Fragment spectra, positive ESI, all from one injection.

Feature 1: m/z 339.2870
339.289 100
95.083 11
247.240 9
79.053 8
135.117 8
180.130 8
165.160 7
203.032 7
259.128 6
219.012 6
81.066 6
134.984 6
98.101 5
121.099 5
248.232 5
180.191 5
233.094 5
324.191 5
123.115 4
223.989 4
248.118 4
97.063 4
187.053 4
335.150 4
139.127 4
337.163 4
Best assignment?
Composition C21H39O3+; not identified further. This scan alone may not settle the call. Eluted at 7.3 min.

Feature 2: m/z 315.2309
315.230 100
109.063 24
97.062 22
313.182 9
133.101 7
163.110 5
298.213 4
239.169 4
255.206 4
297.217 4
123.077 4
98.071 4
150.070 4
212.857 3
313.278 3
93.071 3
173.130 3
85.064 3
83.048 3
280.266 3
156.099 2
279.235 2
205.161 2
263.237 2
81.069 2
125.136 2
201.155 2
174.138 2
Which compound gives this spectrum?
Main product ions: 133.101 C10H13+, 109.063 C7H9O+. Composition C21H31O2+; not identified further. Eluted at 5.5 min.

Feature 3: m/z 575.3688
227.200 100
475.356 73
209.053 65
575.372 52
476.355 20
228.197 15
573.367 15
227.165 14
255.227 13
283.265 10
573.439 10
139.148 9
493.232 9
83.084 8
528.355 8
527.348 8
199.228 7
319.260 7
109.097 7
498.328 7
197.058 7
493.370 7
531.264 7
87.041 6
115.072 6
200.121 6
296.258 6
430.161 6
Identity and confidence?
Low-mass fragments fit 139.148 C10H19+, 83.084 C6H11+. No formula scored well. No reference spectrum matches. Eluted at 9.2 min.

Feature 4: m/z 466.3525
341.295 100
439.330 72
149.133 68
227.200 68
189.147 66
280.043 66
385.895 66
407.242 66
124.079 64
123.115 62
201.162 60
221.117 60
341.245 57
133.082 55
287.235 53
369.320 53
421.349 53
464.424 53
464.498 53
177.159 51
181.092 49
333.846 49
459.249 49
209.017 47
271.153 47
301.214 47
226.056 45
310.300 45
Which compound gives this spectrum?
Best ion formula, uncertain: C27H48NO5+. This scan alone may not settle the call. Eluted at 8.2 min.

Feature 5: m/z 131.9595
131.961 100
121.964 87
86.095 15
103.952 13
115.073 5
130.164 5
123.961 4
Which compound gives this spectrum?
Likely inorganic or metal-containing ion. (p = 0.80). Eluted at 9.3 min.

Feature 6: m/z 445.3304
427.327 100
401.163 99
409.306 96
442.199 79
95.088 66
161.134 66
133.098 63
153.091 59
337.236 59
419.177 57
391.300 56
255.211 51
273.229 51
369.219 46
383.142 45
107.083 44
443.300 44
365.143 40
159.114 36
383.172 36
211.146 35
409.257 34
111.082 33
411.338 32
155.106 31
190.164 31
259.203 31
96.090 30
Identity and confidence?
Mass differences fit H2S to 411.338, 2 H2O to 409.306. Low-mass fragments fit 155.106 C9H15O2+. No formula scored well. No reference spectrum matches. Eluted at 5.7 min.

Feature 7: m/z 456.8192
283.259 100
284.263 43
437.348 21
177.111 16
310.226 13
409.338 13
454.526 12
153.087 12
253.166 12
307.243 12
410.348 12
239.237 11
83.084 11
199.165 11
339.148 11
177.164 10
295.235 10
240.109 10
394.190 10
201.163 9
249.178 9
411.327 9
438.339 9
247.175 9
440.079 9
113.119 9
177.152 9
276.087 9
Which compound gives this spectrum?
Low-mass fragments fit 83.084 C6H11+. No formula scored well. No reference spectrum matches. Eluted at 7.4 min.

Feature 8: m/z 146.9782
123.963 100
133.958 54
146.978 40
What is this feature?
Likely inorganic or metal-containing ion. (p = 0.80). Eluted at 8.4 min.

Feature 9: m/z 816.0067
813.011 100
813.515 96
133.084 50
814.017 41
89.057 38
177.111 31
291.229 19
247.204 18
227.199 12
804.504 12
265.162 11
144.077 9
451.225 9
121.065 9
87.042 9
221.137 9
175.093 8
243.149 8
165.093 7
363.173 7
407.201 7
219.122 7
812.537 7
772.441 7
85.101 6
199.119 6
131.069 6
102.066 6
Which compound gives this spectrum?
Low-mass fragments fit 121.065 C8H9O+, 85.101 C6H13+. No formula scored well. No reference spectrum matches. Eluted at 6.2 min.

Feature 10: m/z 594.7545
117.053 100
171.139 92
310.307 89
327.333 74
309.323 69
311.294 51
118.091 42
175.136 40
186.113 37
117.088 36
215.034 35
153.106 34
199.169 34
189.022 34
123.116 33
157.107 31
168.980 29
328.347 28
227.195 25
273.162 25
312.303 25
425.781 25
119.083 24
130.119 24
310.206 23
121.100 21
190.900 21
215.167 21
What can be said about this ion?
Low-mass fragments fit 123.116 C9H15+, 121.100 C9H13+, 117.053 C5H9O3+. No formula scored well. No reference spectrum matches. Eluted at 8.7 min.

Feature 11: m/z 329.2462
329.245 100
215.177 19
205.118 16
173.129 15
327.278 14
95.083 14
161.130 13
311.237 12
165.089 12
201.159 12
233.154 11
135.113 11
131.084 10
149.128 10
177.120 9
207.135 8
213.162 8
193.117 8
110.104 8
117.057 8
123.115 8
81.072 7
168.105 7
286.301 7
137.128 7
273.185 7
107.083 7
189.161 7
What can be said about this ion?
Fragments: 215.177 C16H23+, 95.083 C7H11+. Composition C22H33O2+; not identified further. Eluted at 7.1 min.

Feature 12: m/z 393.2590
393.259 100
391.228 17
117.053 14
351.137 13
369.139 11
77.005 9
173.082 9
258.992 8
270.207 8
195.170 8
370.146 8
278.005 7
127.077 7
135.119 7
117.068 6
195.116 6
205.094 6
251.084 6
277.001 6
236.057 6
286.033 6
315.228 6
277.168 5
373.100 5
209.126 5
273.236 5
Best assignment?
Best ion formula, uncertain: C21H38NaO5+. This ion alone may not settle the call. Eluted at 5.5 min.

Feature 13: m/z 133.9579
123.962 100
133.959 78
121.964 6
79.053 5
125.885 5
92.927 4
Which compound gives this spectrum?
Likely inorganic or metal-containing ion. (p = 0.80). Eluted at 9.7 min.

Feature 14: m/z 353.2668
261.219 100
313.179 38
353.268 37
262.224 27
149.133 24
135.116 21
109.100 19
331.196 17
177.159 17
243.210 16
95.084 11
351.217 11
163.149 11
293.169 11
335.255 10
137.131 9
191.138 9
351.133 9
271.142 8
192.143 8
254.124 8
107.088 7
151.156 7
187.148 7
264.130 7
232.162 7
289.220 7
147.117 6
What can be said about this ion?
Assigned ions: 261.219 C18H29O+, 243.210 C18H27+, 135.116 C10H15+, 109.100 C8H13+. A weak lead: MG 18:3, C21H36O4, [M+H]+. (p = 0.56). Eluted at 5.5 min.

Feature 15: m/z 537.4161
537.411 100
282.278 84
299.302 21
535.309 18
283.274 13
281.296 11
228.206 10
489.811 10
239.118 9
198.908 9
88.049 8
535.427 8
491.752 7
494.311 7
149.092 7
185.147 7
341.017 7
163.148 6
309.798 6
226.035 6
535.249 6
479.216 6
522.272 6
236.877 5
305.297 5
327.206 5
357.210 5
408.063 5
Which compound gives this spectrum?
Low-mass fragments fit 163.148 C12H19+. No formula scored well. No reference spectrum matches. Eluted at 9.3 min.

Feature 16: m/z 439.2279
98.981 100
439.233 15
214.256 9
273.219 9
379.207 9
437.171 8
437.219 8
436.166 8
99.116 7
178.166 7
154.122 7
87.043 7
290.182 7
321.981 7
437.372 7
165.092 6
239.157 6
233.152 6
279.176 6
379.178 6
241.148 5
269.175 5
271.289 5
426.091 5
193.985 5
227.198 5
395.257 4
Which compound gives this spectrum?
Low-mass fragments fit 154.122 C9H16NO+, 99.116 C7H15+, 87.043 C4H7O2+. No formula scored well. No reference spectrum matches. Eluted at 9.5 min.

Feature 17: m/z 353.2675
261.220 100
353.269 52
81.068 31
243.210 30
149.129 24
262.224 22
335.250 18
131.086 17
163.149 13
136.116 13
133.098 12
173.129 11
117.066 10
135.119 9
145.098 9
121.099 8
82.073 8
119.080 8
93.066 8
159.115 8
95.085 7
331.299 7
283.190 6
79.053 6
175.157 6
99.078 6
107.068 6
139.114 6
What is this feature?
Low-mass fragments fit 119.080 C4H11N2O2+, 95.085 C7H11+. No formula scored well. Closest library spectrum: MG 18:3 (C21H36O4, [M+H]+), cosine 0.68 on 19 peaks; too weak to name it. Eluted at 6.5 min.

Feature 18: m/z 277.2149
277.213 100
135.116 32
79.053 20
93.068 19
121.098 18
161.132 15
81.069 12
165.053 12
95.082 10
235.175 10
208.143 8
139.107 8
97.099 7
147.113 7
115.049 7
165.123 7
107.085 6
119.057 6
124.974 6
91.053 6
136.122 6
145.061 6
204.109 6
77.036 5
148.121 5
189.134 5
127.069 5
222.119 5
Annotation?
Fragments: 135.116 C10H15+, 79.053 C6H7+. Composition C18H29O2+; not identified further. Eluted at 5.6 min.

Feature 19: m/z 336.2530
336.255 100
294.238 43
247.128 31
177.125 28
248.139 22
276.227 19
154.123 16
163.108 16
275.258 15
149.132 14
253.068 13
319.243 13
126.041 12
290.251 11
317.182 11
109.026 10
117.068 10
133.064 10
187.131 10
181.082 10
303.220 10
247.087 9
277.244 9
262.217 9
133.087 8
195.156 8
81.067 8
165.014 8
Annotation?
Low-mass fragments fit 149.132 C11H17+. No formula scored well. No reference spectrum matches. Eluted at 6.0 min.

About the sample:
Organism or sample type: Homo sapiens
MS platform: maXis impact HD
Sample: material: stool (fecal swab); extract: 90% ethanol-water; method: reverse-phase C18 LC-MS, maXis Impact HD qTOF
Data set: American Gut Phase 1 - Metabolomics
